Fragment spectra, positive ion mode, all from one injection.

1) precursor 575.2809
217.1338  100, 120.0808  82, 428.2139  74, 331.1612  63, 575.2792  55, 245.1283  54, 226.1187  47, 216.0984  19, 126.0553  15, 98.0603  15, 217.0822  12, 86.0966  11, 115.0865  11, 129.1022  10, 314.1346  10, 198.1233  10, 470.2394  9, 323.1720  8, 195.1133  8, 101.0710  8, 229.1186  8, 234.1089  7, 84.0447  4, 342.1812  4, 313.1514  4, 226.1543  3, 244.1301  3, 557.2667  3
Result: Likely NC(=O)CCC(NC(=O)C1CCCN1C(=O)C1CCCN1C(=O)C(N)Cc1ccccc1)C(=O)NC(CO)C(=O)O or a close isomer (C27H38N6O8, [M+H]+). Class: Polypeptides. Retention 1.6 min.
Ranked candidates for C27H38N6O8 [M+H]+: NC(=O)CCC(NC(=O)C1CCCN1C(=O)C1CCCN1C(=O)C(N)Cc1ccccc1)C(=O)NC(CO)C(=O)O, p=78%; not listed, p=22%
Fragment ions: 575.2792 C27H39N6O8+ (precursor); 470.2394 C24H32N5O5+ (loss of C3H7NO3); 428.2139 C18H30N5O7+ (loss of C9H9NO); 331.1612 C13H23N4O6+; 323.1720 C15H23N4O4+; 314.1346 C13H20N3O6+; 245.1283 C14H17N2O2+; 234.1089 C8H16N3O5+; 229.1186 C10H17N2O4+; 226.1187 C10H16N3O3+; 217.1338 C13H17N2O+; 217.0822 C8H13N2O5+; 216.0984 C8H14N3O4+; 198.1233 C9H16N3O2+; 195.1133 C10H15N2O2+; 129.1022 C6H13N2O+; 126.0553 C6H8NO2+; 120.0808 C8H10N+; 115.0865 C5H11N2O+; 101.0710 C4H9N2O+; 98.0603 C5H8NO+; 86.0966 C5H12N+

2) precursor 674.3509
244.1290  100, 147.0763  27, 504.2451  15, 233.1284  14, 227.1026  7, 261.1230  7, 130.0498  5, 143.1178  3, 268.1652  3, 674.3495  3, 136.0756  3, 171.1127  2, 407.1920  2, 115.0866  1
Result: Likely formula C30H49N7O9 ([M+Na]+, ion C30H49N7NaO9+). Class: Polypeptides. This ion alone may not settle the call. Retention 1.9 min.
Fragment ions: 674.3495 C30H49N7NaO9+ (precursor); 261.1230 C14H17N2O3+; 233.1284 C13H17N2O2+; 147.0763 C5H11N2O3+; 130.0498 C5H8NO3+

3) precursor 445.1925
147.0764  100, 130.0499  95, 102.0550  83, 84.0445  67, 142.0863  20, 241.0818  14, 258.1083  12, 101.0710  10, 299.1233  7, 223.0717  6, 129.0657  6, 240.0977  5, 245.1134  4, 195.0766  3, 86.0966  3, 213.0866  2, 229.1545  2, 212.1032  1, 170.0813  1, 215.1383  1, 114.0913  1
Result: Probably not a sample metabolite as such: magnesium adduct ion, MgC16H36NO9Cl+. Retention 1.7 min.

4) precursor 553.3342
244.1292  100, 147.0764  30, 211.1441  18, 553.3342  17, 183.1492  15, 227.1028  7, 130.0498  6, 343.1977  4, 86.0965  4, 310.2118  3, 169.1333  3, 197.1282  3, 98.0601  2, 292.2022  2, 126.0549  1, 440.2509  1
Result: [M+H]+ of C26H44N6O7; a weak lead is CC(C)CC(N)C(=O)N1CCCC1C(=O)NC(C(=O)N1CCCC1C(=O)NC(CCC(N)=O)C(=O)O)C(C)C or something close to it. Retention 2.0 min.
Ranked candidates for C26H44N6O7 [M+H]+: CC(C)CC(N)C(=O)N1CCCC1C(=O)NC(C(=O)N1CCCC1C(=O)NC(CCC(N)=O)C(=O)O)C(C)C, p=54%; CCC(C)C(N)C(=O)N1CCCC1C(=O)NC(C(=O)N1CCCC1C(=O)NC(CCC(N)=O)C(=O)O)C(C)C (in silico), p=7%; not listed, p=39%
Fragment ions: 553.3342 C26H45N6O7+ (precursor); 244.1292 C10H18N3O4+; 227.1028 C10H15N2O4+; 211.1441 C11H19N2O2+; 183.1492 C10H19N2O+; 147.0764 C5H11N2O3+; 130.0498 C5H8NO3+

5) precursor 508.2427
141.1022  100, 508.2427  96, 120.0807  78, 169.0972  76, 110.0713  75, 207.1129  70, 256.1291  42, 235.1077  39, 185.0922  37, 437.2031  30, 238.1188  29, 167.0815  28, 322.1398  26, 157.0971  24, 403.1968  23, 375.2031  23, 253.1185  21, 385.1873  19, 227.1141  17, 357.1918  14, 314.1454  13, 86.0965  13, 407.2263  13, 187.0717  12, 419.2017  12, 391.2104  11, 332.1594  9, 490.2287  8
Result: Likely formula C23H33N5O8 ([M+H]+, ion C23H34N5O8+). Class: Polypeptides. This scan alone may not settle the call. Retention 1.7 min.
Ranked candidates for C23H33N5O8 [M+H]+: CC(N)C(=O)N1CCCC1C(=O)NC(CO)C(=O)NC(Cc1ccccc1)C(=O)NC(CO)C(=O)O (in silico), p=16%; not listed, p=84%
Fragment ions: 508.2427 C23H34N5O8+ (precursor); 490.2287 C23H32N5O7+ (loss of H2O); 437.2031 C20H29N4O7+ (loss of C3H5NO); 419.2017 C16H29N5O8+•; 403.1968 C20H27N4O5+ (loss of C3H7NO3); 332.1594 C17H22N3O4+ (loss of C6H12N2O4); 322.1398 C15H20N3O5+ (loss of C8H14N2O3); 314.1454 C12H20N5O5+ (loss of C11H14O3); 256.1291 C11H18N3O4+; 253.1185 C12H17N2O4+; 238.1188 C11H16N3O3+; 235.1077 C12H15N2O3+; 227.1141 C9H15N4O3+; 207.1129 C11H15N2O2+; 187.0717 C7H11N2O4+; 185.0922 C8H13N2O3+; 169.0972 C8H13N2O2+; 167.0815 C8H11N2O2+; 157.0971 C7H13N2O2+; 141.1022 C7H13N2O+; 120.0807 C8H10N+; 110.0713 C5H8N3+; 86.0965 C5H12N+

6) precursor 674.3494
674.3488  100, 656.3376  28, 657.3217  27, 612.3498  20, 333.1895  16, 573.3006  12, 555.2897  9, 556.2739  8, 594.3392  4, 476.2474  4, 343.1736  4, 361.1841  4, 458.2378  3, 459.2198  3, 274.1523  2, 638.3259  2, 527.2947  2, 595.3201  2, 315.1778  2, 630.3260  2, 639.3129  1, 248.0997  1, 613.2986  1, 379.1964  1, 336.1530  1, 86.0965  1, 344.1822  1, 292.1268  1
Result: Best ion formula, uncertain: C30H49N7NaO9+. Retention 1.8 min.
Fragment ions: 674.3488 C30H49N7NaO9+ (precursor); 657.3217 C30H46N6NaO9+ (loss of NH3); 656.3376 C30H47N7NaO8+ (loss of H2O); 613.2986 C28H42N6NaO8+ (loss of C2H7NO); 612.3498 C29H47N7NaO6+ (loss of CH2O3); 595.3201 C29H44N6NaO6+ (loss of CH5NO3); 555.2897 C26H40N6NaO6+ (loss of C4H9NO3); 86.0965 C5H12N+

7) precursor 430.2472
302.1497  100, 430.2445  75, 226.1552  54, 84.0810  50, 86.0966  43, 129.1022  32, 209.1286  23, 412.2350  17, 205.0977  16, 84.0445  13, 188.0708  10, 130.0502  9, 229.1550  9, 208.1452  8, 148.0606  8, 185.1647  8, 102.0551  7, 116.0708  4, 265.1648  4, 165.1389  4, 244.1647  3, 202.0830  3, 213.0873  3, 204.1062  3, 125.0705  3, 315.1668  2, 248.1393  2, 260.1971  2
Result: [M+H]+ of C22H31N5O4; a weak lead is NCCCCC(N)C(=O)N1CCCC1C(=O)NC(Cc1c[nH]c2ccccc12)C(=O)O or something close to it. This scan alone may not settle the call. Retention 1.7 min.
Ranked candidates for C22H31N5O4 [M+H]+: NCCCCC(N)C(=O)N1CCCC1C(=O)NC(Cc1c[nH]c2ccccc12)C(=O)O, p=53%; not listed, p=47%
Fragment ions: 430.2445 C22H32N5O4+ (precursor); 412.2350 C22H30N5O3+ (loss of H2O); 302.1497 C16H20N3O3+ (loss of C6H12N2O); 265.1648 C13H21N4O2+ (loss of C9H11NO2); 229.1550 C11H21N2O3+; 226.1552 C11H20N3O2+; 209.1286 C11H17N2O2+; 208.1452 C11H18N3O+; 205.0977 C11H13N2O2+; 188.0708 C11H10NO2+; 185.1647 C10H21N2O+; 148.0606 C5H10NO4+; 130.0502 C5H8NO3+; 129.1022 C6H13N2O+; 116.0708 C5H10NO2+; 102.0551 C4H8NO2+; 86.0966 C5H12N+; 84.0810 C5H10N+; 84.0445 C4H6NO+

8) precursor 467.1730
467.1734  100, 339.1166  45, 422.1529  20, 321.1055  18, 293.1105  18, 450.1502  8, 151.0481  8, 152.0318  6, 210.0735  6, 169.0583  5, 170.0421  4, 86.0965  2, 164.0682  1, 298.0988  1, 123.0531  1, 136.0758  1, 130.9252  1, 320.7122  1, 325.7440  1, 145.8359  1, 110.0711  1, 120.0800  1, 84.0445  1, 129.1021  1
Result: Mass differences fit CH3NO to 422.1529. Ranked ion formulas (unconfirmed): C18H28N4NaO9+ 0.18; C22H28N4NaO4S+ 0.10. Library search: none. Retention 1.6 min.

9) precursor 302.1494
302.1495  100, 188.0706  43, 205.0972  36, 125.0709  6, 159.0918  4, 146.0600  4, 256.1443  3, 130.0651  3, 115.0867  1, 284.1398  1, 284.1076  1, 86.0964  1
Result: [M+H]+ of C16H19N3O3; a weak lead is prolyltryptophan, O=C(O)C(Cc1c[nH]c2ccccc12)NC(=O)C1CCCN1 or something close to it. Class: Carboxylic acids and derivatives. Retention 1.9 min.
Ranked candidates for C16H19N3O3 [M+H]+: prolyltryptophan, O=C(O)C(Cc1c[nH]c2ccccc12)NC(=O)C1CCCN1, p=70%; not listed, p=30%
Fragment ions: 302.1495 C16H20N3O3+ (precursor); 256.1443 C15H18N3O+ (loss of CH2O2); 205.0972 C11H13N2O2+ (loss of C5H7NO); 188.0706 C11H10NO2+ (loss of C5H10N2O); 159.0918 C10H11N2+ (loss of C6H9NO3); 146.0600 C9H8NO+ (loss of C7H12N2O2); 130.0651 C9H8N+ (loss of C7H12N2O3); 125.0709 C6H9N2O+ (loss of C10H11NO2)

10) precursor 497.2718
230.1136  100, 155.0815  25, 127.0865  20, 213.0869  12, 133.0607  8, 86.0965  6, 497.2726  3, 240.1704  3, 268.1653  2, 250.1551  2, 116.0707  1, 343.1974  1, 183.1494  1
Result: [M+H]+ of C22H36N6O7; a weak lead is CCC(C)C(NC(=O)C1CCCN1C(=O)CN)C(=O)N1CCCC1C(=O)NC(CC(N)=O)C(=O)O or something close to it. Class: Polypeptides. Retention 1.7 min.
Ranked candidates for C22H36N6O7 [M+H]+: CCC(C)C(NC(=O)C1CCCN1C(=O)CN)C(=O)N1CCCC1C(=O)NC(CC(N)=O)C(=O)O, p=30%; CC(C)CC(NC(=O)C1CCCN1C(=O)CN)C(=O)N1CCCC1C(=O)NC(CC(N)=O)C(=O)O (in silico), p=10%; not listed, p=60%
Fragment ions: 497.2726 C22H37N6O7+ (precursor); 230.1136 C9H16N3O4+; 213.0869 C9H13N2O4+; 155.0815 C7H11N2O2+; 133.0607 C4H9N2O3+; 127.0865 C6H11N2O+; 86.0965 C5H12N+

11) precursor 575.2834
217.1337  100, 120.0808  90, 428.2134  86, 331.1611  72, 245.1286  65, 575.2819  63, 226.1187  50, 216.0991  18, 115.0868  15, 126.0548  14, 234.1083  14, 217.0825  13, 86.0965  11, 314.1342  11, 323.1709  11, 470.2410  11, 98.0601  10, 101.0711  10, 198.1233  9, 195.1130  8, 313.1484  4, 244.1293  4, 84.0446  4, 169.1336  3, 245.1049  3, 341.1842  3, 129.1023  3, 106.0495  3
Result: Likely NC(=O)CCC(NC(=O)C1CCCN1C(=O)C1CCCN1C(=O)C(N)Cc1ccccc1)C(=O)NC(CO)C(=O)O or a close isomer (C27H38N6O8, [M+H]+). Class: Polypeptides. Retention 1.9 min.
Ranked candidates for C27H38N6O8 [M+H]+: NC(=O)CCC(NC(=O)C1CCCN1C(=O)C1CCCN1C(=O)C(N)Cc1ccccc1)C(=O)NC(CO)C(=O)O, p=78%; not listed, p=22%
Fragment ions: 575.2819 C27H39N6O8+ (precursor); 470.2410 C24H32N5O5+ (loss of C3H7NO3); 428.2134 C18H30N5O7+ (loss of C9H9NO); 331.1611 C13H23N4O6+; 314.1342 C13H20N3O6+; 245.1286 C14H17N2O2+; 234.1083 C8H16N3O5+; 226.1187 C10H16N3O3+; 217.1337 C13H17N2O+; 198.1233 C9H16N3O2+; 195.1130 C10H15N2O2+; 126.0548 C6H8NO2+; 120.0808 C8H10N+; 115.0868 C5H11N2O+; 101.0711 C4H9N2O+; 98.0601 C5H8NO+; 86.0965 C5H12N+

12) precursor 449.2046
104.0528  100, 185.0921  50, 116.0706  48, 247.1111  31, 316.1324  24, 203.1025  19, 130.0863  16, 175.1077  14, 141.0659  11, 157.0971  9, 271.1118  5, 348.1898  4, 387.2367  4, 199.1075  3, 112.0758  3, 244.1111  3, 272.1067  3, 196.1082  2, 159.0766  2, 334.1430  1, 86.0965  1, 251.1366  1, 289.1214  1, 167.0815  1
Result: [M+H]+ of C18H32N4O7S; a weak lead is CSCCC(NC(=O)C(NC(=O)C(N)C(C)O)C(C)O)C(=O)N1CCCC1C(=O)O or something close to it. Class: Carboxylic acids and derivatives. Retention 1.6 min.
Ranked candidates for C18H32N4O7S [M+H]+: CSCCC(NC(=O)C(NC(=O)C(N)C(C)O)C(C)O)C(=O)N1CCCC1C(=O)O, p=55%; not listed, p=45%
Fragment ions: 316.1324 C13H22N3O4S+ (loss of C5H11NO3); 271.1118 C12H19N2O3S+ (loss of C6H14N2O4); 247.1111 C10H19N2O3S+; 203.1025 C8H15N2O4+; 185.0921 C8H13N2O3+; 175.1077 C7H15N2O3+; 157.0971 C7H13N2O2+; 141.0659 C6H9N2O2+; 130.0863 C6H12NO2+; 116.0706 C5H10NO2+; 104.0528 C4H10NS+

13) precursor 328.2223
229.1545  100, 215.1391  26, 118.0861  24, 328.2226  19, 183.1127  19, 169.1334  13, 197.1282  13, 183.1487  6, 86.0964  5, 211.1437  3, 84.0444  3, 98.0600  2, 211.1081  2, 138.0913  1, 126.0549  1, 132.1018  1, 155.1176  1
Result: [M+H]+ of C16H29N3O4; a weak lead is Ile-Pro-Val, CCC(C)C(N)C(=O)N1CCCC1C(=O)NC(C(=O)O)C(C)C or something close to it. Retention 1.9 min.
Ranked candidates for C16H29N3O4 [M+H]+: CCC(C)C(NC(=O)C1CCCN1C(=O)C(N)C(C)C)C(=O)O, p=29%; Diprotin B, CC(C)CC(NC(=O)C1CCCN1C(=O)C(N)C(C)C)C(=O)O, p=26%; Ile-Pro-Val, CCC(C)C(N)C(=O)N1CCCC1C(=O)NC(C(=O)O)C(C)C, p=5%; not listed, p=40%
Fragment ions: 328.2226 C16H30N3O4+ (precursor); 229.1545 C11H21N2O3+ (loss of C5H9NO); 215.1391 C10H19N2O3+ (loss of C6H11NO); 197.1282 C10H17N2O2+ (loss of C6H13NO2); 183.1487 C10H19N2O+ (loss of C6H11NO3); 183.1127 C9H15N2O2+ (loss of C7H15NO2); 169.1334 C9H17N2O+ (loss of C7H13NO3); 118.0861 C5H12NO2+; 86.0964 C5H12N+

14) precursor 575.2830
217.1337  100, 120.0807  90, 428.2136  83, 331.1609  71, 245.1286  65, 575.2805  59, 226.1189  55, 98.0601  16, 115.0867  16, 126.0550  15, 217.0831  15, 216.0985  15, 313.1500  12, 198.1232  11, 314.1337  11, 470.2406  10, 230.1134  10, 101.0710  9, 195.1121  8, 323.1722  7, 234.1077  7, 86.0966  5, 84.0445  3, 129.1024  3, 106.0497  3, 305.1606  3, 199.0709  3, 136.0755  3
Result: Likely NC(=O)CCC(NC(=O)C1CCCN1C(=O)C1CCCN1C(=O)C(N)Cc1ccccc1)C(=O)NC(CO)C(=O)O or a close isomer (C27H38N6O8, [M+H]+). Class: Polypeptides. Retention 1.6 min.
Ranked candidates for C27H38N6O8 [M+H]+: NC(=O)CCC(NC(=O)C1CCCN1C(=O)C1CCCN1C(=O)C(N)Cc1ccccc1)C(=O)NC(CO)C(=O)O, p=78%; not listed, p=22%
Fragment ions: 575.2805 C27H39N6O8+ (precursor); 470.2406 C24H32N5O5+ (loss of C3H7NO3); 428.2136 C18H30N5O7+ (loss of C9H9NO); 331.1609 C13H23N4O6+; 323.1722 C15H23N4O4+; 314.1337 C13H20N3O6+; 313.1500 C13H21N4O5+; 245.1286 C14H17N2O2+; 234.1077 C8H16N3O5+; 230.1134 C9H16N3O4+; 226.1189 C10H16N3O3+; 217.1337 C13H17N2O+; 217.0831 C9H9N6O+; 216.0985 C8H14N3O4+; 198.1232 C9H16N3O2+; 195.1121 C10H15N2O2+; 126.0550 C6H8NO2+; 120.0807 C8H10N+; 115.0867 C5H11N2O+; 101.0710 C4H9N2O+; 98.0601 C5H8NO+; 86.0966 C5H12N+

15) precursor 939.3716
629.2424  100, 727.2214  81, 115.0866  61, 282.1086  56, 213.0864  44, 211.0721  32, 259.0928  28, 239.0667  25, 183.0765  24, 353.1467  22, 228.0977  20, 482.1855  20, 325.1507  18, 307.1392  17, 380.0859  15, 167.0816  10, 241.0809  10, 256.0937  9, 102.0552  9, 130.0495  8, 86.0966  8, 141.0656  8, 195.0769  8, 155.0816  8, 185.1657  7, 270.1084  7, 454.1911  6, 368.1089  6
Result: Low-mass fragments fit 167.0816 C8H11N2O2+, 155.0816 C7H11N2O2+, 141.0656 C6H9N2O2+, 130.0495 C5H8NO3+, 115.0866 C5H11N2O+, 102.0552 C4H8NO2+, 86.0966 C5H12N+. Formula: undetermined. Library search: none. Retention 1.7 min.

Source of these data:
The study covers: Pseudomonas, Bacillus
Acquired on: Q Exactive
Run details: time: 96 hours; medium: LB
Project: Pseud Bac timecourse
